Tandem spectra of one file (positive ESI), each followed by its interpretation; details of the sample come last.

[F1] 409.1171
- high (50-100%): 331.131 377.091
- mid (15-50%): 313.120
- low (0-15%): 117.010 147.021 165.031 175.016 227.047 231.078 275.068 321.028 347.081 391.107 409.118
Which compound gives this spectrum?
Likely metal adduct ion. Confidence 0.80. RT 4.4 min.

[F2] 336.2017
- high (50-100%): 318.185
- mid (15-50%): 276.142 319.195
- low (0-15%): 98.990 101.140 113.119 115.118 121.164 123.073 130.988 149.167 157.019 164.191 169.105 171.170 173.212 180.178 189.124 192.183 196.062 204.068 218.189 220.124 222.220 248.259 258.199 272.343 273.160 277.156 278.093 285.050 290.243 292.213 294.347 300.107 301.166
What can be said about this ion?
Best ion formula, uncertain: C15H30NO7+. This ion alone may not settle the call. RT 4.1 min.

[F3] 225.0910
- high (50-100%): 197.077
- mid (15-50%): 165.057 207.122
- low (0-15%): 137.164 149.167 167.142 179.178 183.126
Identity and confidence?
Best ion formula, uncertain: C15H13O2+. This scan alone may not settle the call. Some main peaks are unassigned, so the spectrum may be mixed. RT 4.4 min.

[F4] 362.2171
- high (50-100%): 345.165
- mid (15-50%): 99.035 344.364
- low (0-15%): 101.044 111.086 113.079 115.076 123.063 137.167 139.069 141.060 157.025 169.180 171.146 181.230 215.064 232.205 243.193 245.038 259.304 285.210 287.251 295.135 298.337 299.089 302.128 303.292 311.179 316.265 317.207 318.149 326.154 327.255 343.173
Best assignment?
Ion formula C17H32NO7+; adduct and structure open. This scan alone may not settle the call. Some main peaks are unassigned, so the spectrum may be mixed. RT 4.2 min.

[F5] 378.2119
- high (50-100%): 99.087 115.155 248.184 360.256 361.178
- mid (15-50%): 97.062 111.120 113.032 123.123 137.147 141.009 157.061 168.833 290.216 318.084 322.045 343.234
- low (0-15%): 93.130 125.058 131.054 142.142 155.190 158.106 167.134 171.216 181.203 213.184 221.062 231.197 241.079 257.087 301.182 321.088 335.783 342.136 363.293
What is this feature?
Best ion formula, uncertain: C17H32NO8+. This scan alone may not settle the call. Some main peaks are unassigned, so the spectrum may be mixed. RT 4.0 min.

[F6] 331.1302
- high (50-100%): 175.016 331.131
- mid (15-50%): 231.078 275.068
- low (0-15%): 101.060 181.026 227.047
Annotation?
Best ion formula, uncertain: C15H24O6P+. Confidence 0.50. RT 4.5 min.
Annotated peaks: 101.060 = C5H9O2+; 175.016 = C6H8O4P+; 227.047 = C10H12O4P+; 231.078 = C10H16O4P+; 275.068 = C11H16O6P+ (C4H8 lost); 331.131 = precursor
Chance of each structure for C15H23O6P [M+H]+: CCCCOP(=O)(OCC1(CO)COC1)Oc1ccccc1 (in silico), p=15%; other, p=85%

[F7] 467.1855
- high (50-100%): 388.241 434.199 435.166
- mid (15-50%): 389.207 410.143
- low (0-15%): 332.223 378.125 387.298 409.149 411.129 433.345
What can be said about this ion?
Best ion formula, uncertain: C23H27N6O3S+. Some main peaks are unassigned, so the spectrum may be mixed. RT 4.5 min.

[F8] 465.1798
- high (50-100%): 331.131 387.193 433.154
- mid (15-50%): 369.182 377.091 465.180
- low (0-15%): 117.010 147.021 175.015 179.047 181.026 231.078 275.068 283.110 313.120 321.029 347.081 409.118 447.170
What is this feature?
Mass differences fit CH4O to 433.154, C4H8 to 409.118. Ranked ion formulas (unconfirmed): C20H35O8P2+ (score 0.60, explains 100%). The first would be C20H34O8P2 as [M+H]+. Assuming C20H35O8P2+: fragment formulas: 447.170 C20H33O7P2+, 433.154 C19H31O7P2+, 409.118 C16H27O8P2+, 377.091 C15H23O7P2+, 369.182 C19H30O5P+, 321.029 C11H15O7P2+, 313.120 C15H22O5P+, 181.026 C5H10O5P+. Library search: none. RT 4.5 min.

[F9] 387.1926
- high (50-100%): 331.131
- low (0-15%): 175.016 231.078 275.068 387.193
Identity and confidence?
Mass differences fit C4H8 to 331.131. Ranked ion formulas (unconfirmed): C19H32O6P+ (score 0.56, explains 100%); C24H28NaO3+ (score 0.09, explains 100%). The first would be C19H31O6P as [M+H]+. Assuming C19H32O6P+: peaks explained: 331.131 C15H24O6P+, 275.068 C11H16O6P+, 231.078 C10H16O4P+, 175.016 C6H8O4P+. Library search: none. RT 4.1 min.

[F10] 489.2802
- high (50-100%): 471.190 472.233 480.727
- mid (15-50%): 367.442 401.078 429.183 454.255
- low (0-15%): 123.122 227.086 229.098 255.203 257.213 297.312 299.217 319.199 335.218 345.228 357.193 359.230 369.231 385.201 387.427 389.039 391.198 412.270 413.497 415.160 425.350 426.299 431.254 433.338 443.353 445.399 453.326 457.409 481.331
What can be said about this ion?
Best ion formula, uncertain: C26H42NaO7+. This scan alone may not settle the call. Some main peaks are unassigned, so the spectrum may be mixed. RT 3.5 min.

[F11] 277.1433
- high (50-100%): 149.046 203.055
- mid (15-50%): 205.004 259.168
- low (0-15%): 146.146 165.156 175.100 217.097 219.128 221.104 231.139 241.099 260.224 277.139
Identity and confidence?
Ion formula C16H21O4+; adduct and structure open. This scan alone may not settle the call. Some main peaks are unassigned, so the spectrum may be mixed. RT 3.9 min.

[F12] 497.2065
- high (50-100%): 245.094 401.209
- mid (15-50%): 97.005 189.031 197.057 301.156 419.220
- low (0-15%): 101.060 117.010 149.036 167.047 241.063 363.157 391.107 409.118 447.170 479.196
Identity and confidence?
Best ion formula, uncertain: C21H39O9P2+. Confidence 0.51. RT 4.4 min.
Annotated peaks: 97.005 = CH6O3P+; 149.036 = C5H10O3P+; 167.047 = C5H12O4P+; 189.031 = C7H10O4P+; 197.057 = C6H14O5P+; 241.063 = C11H14O4P+; 245.094 = C11H18O4P+; 301.156 = C15H26O4P+; 401.209 = C20H34O6P+ (CH5O3P lost); 447.170 = C20H33O7P2+ (CH6O2 lost)

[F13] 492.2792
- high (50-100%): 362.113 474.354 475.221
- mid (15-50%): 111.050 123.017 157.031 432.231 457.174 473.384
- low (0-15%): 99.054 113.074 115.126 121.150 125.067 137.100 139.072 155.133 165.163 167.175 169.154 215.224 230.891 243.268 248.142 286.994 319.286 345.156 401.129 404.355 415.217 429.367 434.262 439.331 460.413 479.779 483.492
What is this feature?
Ion formula C23H42NO10+; adduct and structure open. This scan alone may not settle the call. Some main peaks are unassigned, so the spectrum may be mixed. RT 3.5 min.

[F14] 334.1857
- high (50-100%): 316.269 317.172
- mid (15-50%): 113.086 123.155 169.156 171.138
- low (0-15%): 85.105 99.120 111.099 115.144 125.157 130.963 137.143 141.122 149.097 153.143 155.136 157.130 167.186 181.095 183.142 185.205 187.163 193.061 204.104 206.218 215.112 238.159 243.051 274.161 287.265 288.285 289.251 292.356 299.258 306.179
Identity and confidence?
Ion formula C15H28NO7+; adduct and structure open. This scan alone may not settle the call. Some main peaks are unassigned, so the spectrum may be mixed. RT 3.8 min.

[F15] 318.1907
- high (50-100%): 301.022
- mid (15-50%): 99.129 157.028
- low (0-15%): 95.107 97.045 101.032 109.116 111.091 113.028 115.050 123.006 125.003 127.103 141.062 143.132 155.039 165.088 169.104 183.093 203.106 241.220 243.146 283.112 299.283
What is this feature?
Ion formula C15H28NO6+; adduct and structure open. This scan alone may not settle the call. Some main peaks are unassigned, so the spectrum may be mixed. RT 4.0 min.

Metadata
Source: Homo sapiens
Mass spectrometer: LTQ Velos ETD
Material: blood plasma
Method: LC-MS/MS lipidomics positive mode
Clinical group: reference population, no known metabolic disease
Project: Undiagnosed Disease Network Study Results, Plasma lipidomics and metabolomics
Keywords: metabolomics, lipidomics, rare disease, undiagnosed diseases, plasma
